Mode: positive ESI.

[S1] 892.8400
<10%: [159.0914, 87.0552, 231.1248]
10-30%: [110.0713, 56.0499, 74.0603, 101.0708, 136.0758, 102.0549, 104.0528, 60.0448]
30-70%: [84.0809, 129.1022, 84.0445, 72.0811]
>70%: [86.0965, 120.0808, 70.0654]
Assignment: Fragments with one fitting formula: 159.0914 C10H11N2+, 136.0758 C8H10NO+, 129.1022 C6H13N2O+, 120.0808 C8H10N+, 110.0713 C5H8N3+, 102.0549 C4H8NO2+, 101.0708 C4H9N2O+, 87.0552 C3H7N2O+, 86.0965 C5H12N+, 84.0809 C5H10N+, 84.0445 C4H6NO+, 74.0603 C3H8NO+, 72.0811 C4H10N+, 70.0654 C4H8N+, 60.0448 C2H6NO+, 56.0499 C3H6N+. Retention time: 4.3 min.

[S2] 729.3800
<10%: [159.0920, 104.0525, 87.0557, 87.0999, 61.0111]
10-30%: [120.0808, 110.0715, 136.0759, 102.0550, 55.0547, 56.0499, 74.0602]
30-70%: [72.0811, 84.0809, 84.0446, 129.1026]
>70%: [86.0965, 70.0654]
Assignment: Tentative formulas, best first: C35H57N2O14+ 0.19. Fragments with one fitting formula: 159.0920 C10H11N2+, 136.0759 C8H10NO+, 129.1026 C6H13N2O+, 120.0808 C8H10N+, 110.0715 C5H8N3+, 102.0550 C4H8NO2+, 87.0557 C3H7N2O+, 86.0965 C5H12N+, 84.0809 C5H10N+, 84.0446 C4H6NO+, 74.0602 C3H8NO+, 72.0811 C4H10N+, 70.0654 C4H8N+, 56.0499 C3H6N+, 55.0547 C4H7+. Retention time: 4.8 min.

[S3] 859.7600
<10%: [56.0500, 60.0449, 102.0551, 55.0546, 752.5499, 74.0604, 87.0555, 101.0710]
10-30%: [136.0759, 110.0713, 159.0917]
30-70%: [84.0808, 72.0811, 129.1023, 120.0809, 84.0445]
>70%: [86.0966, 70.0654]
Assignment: Fragments with one fitting formula: 159.0917 C10H11N2+, 136.0759 C8H10NO+, 129.1023 C6H13N2O+, 120.0809 C8H10N+, 110.0713 C5H8N3+, 102.0551 C4H8NO2+, 101.0710 C4H9N2O+, 87.0555 C3H7N2O+, 86.0966 C5H12N+, 84.0808 C5H10N+, 84.0445 C4H6NO+, 74.0604 C3H8NO+, 72.0811 C4H10N+, 70.0654 C4H8N+, 60.0449 C2H6NO+, 56.0500 C3H6N+, 55.0546 C4H7+. Retention time: 4.4 min.

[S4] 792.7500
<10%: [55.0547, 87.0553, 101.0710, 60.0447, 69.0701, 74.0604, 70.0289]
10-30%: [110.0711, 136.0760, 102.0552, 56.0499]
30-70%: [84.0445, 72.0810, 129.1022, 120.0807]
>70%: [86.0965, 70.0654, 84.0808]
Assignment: Fragments with one fitting formula: 136.0760 C8H10NO+, 129.1022 C6H13N2O+, 120.0807 C8H10N+, 110.0711 C5H8N3+, 102.0552 C4H8NO2+, 101.0710 C4H9N2O+, 87.0553 C3H7N2O+, 86.0965 C5H12N+, 84.0808 C5H10N+, 84.0445 C4H6NO+, 72.0810 C4H10N+, 70.0654 C4H8N+, 56.0499 C3H6N+, 55.0547 C4H7+. Retention time: 4.5 min.

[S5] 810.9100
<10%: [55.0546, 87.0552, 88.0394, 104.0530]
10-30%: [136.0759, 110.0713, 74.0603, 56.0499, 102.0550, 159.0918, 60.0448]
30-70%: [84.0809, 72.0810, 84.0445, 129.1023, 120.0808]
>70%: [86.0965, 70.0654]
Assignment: Fragments with one fitting formula: 159.0918 C10H11N2+, 136.0759 C8H10NO+, 129.1023 C6H13N2O+, 120.0808 C8H10N+, 110.0713 C5H8N3+, 102.0550 C4H8NO2+, 88.0394 C3H6NO2+, 87.0552 C3H7N2O+, 86.0965 C5H12N+, 84.0809 C5H10N+, 84.0445 C4H6NO+, 74.0603 C3H8NO+, 72.0810 C4H10N+, 70.0654 C4H8N+, 60.0448 C2H6NO+, 56.0499 C3H6N+, 55.0546 C4H7+. Retention time: 4.5 min.

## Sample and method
Organism: Mus musculus
Acquired on: Q Exactive
Study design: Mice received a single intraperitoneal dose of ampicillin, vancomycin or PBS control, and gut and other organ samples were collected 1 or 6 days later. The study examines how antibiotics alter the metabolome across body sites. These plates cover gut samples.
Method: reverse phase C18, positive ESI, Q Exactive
Extract: methanol-water (1:1)
Title: ABX 3D Mouse Plates 1-16
MassIVE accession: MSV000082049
